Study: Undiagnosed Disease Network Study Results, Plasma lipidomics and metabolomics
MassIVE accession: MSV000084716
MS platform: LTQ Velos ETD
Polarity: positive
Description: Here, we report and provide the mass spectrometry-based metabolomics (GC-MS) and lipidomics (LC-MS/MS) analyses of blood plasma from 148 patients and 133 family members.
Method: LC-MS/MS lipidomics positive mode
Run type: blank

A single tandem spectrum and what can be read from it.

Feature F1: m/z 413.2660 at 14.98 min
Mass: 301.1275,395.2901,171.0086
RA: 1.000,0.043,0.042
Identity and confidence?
Best ion formula, uncertain: C24H38NaO4+. Another ion of the same compound would help confirm this.
